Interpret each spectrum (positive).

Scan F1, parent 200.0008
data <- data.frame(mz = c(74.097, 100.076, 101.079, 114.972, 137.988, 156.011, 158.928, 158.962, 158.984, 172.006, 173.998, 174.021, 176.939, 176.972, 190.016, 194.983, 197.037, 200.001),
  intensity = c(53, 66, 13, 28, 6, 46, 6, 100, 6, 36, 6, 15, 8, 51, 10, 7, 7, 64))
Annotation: Probably not a sample metabolite as such: iron adduct ion, FeC6H10NO3+. Collision energy 10.

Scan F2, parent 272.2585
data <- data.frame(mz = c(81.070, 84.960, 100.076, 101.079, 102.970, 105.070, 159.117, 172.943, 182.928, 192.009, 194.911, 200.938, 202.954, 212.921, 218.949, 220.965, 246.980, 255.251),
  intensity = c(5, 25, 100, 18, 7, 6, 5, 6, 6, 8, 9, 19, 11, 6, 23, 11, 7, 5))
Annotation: The ion is C16H34NO2+. Much of the strong signal is not assigned to this ion. Collision energy 40.

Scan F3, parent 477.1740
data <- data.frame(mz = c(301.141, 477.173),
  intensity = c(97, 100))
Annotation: Ion C22H30NaO10+, likely [M+Na]+ of C22H30O10; structure open. Collision energy 15.
Peaks: 477.173 = precursor; 301.141 = C16H22NaO4+ (loss of C6H8O6)

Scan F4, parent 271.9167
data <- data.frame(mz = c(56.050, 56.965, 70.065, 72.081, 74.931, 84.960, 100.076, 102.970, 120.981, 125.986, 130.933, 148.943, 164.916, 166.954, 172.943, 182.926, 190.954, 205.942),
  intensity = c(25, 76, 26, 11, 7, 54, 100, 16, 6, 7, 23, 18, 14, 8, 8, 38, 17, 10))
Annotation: Reads as inorganic or metal-containing ion. Collision energy 80.

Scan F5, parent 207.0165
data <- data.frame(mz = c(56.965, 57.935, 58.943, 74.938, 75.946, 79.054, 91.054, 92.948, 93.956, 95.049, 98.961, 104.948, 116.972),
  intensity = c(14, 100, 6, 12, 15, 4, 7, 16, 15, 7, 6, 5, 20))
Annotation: Reads as inorganic or metal-containing ion. Collision energy 80.

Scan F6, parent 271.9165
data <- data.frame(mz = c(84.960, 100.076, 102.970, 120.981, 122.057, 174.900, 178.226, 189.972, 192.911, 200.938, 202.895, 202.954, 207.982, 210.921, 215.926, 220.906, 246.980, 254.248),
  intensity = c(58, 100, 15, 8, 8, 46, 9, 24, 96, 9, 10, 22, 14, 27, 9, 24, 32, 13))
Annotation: Reads as inorganic or metal-containing ion. This scan alone may not settle the call. Collision energy 30.

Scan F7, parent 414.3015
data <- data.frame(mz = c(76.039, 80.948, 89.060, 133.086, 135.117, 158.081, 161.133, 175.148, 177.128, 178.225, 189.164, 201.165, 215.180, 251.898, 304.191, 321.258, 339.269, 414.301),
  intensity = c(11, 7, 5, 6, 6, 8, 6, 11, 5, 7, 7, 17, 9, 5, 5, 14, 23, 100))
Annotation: [M+H-2H2O]+ of C26H43NO5; best candidate, uncertain: Glycoursodeoxycholic acid, CC(CCC(=O)NCC(=O)O)C1CCC2C3C(O)CC4CC(O)CCC4(C)C3CCC12C. Likely class: Steroids and steroid derivatives. Collision energy 25.
Structure candidates, most likely first: Glycoursodeoxycholic acid, CC(CCC(=O)NCC(=O)O)C1CCC2C3C(O)CC4CC(O)CCC4(C)C3CCC12C as [M+H-2H2O]+: 0.61; Glycohyodeoxycholic acid, CC(CCC(=O)NCC(=O)O)C1CCC2C3CC(O)C4CC(O)CCC4(C)C3CCC12C as [M+H-2H2O]+: 0.11; CC(CCC(=O)NCC(=O)O)C1CCC2C3CC=C4CC(O)CCC4(C)C3CCC12C as [M+H-H2O]+: 0.06; not listed: 0.22
Peaks: 414.301 = precursor; 339.269 = C24H35O+ (loss of C2H5NO2); 321.258 = C24H33+ (loss of C2H7NO3); 304.191 = C18H26NO3+ (loss of C8H14); 215.180 = C16H23+ (loss of C10H17NO3); 201.165 = C15H21+; 189.164 = C14H21+; 177.128 = C12H17O+; 175.148 = C13H19+; 161.133 = C12H17+; 158.081 = C7H12NO3+; 135.117 = C10H15+; 76.039 = C2H6NO2+

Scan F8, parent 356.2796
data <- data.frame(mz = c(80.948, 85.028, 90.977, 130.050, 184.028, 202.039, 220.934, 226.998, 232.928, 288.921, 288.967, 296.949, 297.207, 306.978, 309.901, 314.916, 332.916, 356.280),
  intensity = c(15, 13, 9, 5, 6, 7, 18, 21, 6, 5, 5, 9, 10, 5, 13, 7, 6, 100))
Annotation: Tentative composition C20H38NO4+. This scan alone may not settle the call. Collision energy 20.

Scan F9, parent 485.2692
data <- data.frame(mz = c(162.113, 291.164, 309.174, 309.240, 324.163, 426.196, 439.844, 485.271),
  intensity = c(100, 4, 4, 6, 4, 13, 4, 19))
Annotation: Precursor loses C3H9N to 426.196. By mass alone: 162.113 C7H16NO3+. Formula: undetermined. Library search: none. Collision energy 25.

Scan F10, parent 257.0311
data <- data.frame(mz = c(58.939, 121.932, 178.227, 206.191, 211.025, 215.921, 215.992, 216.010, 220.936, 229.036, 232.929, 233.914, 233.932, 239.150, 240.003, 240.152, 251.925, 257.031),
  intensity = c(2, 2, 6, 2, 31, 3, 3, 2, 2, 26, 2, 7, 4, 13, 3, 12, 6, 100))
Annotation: Precursor loses CO to 229.036, CH2O2 to 211.025. Formula: undetermined. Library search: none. Collision energy 10.

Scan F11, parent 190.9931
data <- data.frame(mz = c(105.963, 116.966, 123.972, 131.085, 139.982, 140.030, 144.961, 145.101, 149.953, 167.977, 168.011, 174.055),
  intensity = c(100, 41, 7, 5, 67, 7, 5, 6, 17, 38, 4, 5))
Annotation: Reads as inorganic or metal-containing ion. Collision energy 25.

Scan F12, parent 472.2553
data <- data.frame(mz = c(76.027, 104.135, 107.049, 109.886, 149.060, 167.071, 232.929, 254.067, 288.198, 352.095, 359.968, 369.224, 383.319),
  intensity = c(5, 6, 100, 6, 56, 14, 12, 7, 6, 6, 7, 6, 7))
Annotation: Ion C23H38NO9+, likely [M+NH4]+ of C23H34O9; structure open. This scan alone may not settle the call. Collision energy 40.
Structure candidates for C23H34O9 [M+NH4]+, most likely first: CC(C)(C)c1cc(CCC(=O)OC2OC(C(=O)O)C(O)C(O)C2O)cc(C(C)(C)C)c1O (in silico): 0.15; not listed: 0.85
Peaks: 254.067 = C11H12NO6+; 167.071 = C9H11O3+; 149.060 = C9H9O2+; 107.049 = C7H7O+

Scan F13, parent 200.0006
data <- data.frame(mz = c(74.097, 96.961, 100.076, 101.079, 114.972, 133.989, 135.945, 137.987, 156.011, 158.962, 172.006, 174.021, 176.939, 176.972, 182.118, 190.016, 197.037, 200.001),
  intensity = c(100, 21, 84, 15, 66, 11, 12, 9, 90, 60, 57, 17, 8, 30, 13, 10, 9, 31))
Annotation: Probably not a sample metabolite as such: iron adduct ion, FeC6H10NO3+. Collision energy 15.

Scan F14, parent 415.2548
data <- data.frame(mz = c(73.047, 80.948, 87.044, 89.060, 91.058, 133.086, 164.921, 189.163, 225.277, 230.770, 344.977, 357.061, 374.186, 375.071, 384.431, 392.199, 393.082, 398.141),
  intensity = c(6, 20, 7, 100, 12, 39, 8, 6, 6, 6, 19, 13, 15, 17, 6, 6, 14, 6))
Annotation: Likely Nonaethylene glycol, OCCOCCOCCOCCOCCOCCOCCOCCOCCO (C18H38O10, [M+H]+). This scan alone may not settle the call. Collision energy 30.
Structure candidates for C18H38O10 [M+H]+, most likely first: Nonaethylene glycol, OCCOCCOCCOCCOCCOCCOCCOCCOCCO: 0.77; not listed: 0.23
Peaks: 189.163 = C14H21+; 133.086 = C6H13O3+ from *CCOCCOCCO; 89.060 = C4H9O2+ from *CCOCCO; 87.044 = C4H7O2+

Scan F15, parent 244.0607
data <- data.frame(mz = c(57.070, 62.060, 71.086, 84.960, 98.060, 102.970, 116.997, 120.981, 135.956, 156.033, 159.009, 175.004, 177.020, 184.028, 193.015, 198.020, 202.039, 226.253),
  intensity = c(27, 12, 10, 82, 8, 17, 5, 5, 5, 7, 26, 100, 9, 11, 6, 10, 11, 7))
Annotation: Probably not a sample metabolite as such: calcium adduct ion, CaC8H13N4ONa+. Collision energy 40.

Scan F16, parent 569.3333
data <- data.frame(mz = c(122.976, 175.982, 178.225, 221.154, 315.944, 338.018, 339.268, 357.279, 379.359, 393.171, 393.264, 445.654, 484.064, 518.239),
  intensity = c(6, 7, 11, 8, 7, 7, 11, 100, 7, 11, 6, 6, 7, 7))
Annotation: Tentative composition C30H49O10+. Collision energy 30.
Peaks: 393.264 = C23H37O5+ (loss of C7H12O5); 357.279 = C24H37O2+; 339.268 = C24H35O+; 221.154 = C14H21O2+

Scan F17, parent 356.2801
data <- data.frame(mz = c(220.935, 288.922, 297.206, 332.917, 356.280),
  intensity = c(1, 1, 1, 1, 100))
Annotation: The ion is C20H38NO4+. Collision energy 10.

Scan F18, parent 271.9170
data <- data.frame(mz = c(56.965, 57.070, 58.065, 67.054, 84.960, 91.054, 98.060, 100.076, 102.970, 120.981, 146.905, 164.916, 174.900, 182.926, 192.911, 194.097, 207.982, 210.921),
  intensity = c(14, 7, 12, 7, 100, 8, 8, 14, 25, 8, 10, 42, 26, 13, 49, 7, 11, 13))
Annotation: Reads as inorganic or metal-containing ion. Collision energy 50.

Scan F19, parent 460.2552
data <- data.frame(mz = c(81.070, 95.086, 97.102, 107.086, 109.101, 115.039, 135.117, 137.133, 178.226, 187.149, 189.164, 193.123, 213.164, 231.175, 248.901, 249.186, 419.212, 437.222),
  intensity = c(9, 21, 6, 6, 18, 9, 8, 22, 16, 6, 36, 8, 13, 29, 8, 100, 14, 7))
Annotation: Ion C22H38NO9+, likely [M+NH4]+ of C22H34O9; structure open. Collision energy 25.
Peaks: 249.186 = C16H25O2+; 231.175 = C16H23O+; 213.164 = C16H21+; 193.123 = C12H17O2+; 189.164 = C14H21+; 187.149 = C14H19+; 137.133 = C10H17+; 135.117 = C10H15+; 115.039 = C5H7O3+; 109.101 = C8H13+; 107.086 = C8H11+; 97.102 = C7H13+; 95.086 = C7H11+; 81.070 = C6H9+

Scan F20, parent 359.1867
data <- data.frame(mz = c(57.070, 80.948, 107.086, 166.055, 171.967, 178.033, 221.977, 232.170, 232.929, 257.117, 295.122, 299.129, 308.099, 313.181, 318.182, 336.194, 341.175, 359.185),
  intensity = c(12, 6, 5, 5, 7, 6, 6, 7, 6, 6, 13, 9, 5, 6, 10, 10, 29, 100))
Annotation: Tentative composition C21H27O5+. This scan alone may not settle the call. Collision energy 25.

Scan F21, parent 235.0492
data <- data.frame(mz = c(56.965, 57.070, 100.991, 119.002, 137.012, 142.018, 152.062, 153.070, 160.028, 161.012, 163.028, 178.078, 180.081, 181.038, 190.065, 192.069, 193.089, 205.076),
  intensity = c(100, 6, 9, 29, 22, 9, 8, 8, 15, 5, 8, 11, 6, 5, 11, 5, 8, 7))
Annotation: Probably not a sample metabolite as such: calcium adduct ion, CaC7H15O6+. Collision energy 50.

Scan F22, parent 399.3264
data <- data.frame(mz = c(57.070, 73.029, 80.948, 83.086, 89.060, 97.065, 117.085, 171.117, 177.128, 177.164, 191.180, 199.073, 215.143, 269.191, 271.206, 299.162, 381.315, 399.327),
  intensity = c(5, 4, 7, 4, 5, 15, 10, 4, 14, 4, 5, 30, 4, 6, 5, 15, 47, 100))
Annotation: Ion C27H43O2+, likely [M+H]+ of C27H42O2; structure open. Collision energy 20.
Structure candidates for C27H44O3 [M+H-H2O]+, most likely first: 7alpha,12alpha-dihydroxycholest-4-en-3-one, CC(C)CCCC(C)C1CCC2C3C(O)CC4=CC(=O)CCC4(C)C3CC(O)C12C: 0.10; not listed: 0.90
Peaks: 399.327 = precursor; 381.315 = C27H41O+ (loss of H2O); 271.206 = C19H27O+ (loss of C8H16O); 269.191 = C19H25O+ (loss of C8H18O); 215.143 = C15H19O+ (loss of C12H24O); 191.180 = C14H23+; 177.164 = C13H21+; 177.128 = C12H17O+; 171.117 = C13H15+; 97.065 = C6H9O+; 83.086 = C6H11+; 73.029 = C3H5O2+; 57.070 = C4H9+

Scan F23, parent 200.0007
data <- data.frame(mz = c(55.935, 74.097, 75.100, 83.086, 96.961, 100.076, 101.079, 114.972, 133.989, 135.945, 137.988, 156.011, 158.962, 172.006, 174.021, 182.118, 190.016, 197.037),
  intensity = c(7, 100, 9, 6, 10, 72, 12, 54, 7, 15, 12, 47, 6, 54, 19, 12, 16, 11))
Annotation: Probably not a sample metabolite as such: iron adduct ion, FeC6H10NO3+. Collision energy 25.

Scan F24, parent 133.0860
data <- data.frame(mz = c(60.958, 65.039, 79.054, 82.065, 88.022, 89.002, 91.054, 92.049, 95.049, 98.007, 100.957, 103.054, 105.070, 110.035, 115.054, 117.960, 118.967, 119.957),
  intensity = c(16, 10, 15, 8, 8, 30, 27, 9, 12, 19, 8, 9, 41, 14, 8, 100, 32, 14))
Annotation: Tentative composition C6H13O3+. May be an in-source fragment. Much of the strong signal is not assigned to this ion. Collision energy 40.

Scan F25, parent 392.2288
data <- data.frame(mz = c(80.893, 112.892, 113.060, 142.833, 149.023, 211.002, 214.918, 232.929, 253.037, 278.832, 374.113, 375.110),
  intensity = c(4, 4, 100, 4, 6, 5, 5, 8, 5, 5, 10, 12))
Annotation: By mass alone: 113.060 C6H9O2+. Formula candidates: C18H34NO8+ (score 0.25, explains 37%). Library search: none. Collision energy 25.

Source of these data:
Organism listed for the study: Homo sapiens
Dataset: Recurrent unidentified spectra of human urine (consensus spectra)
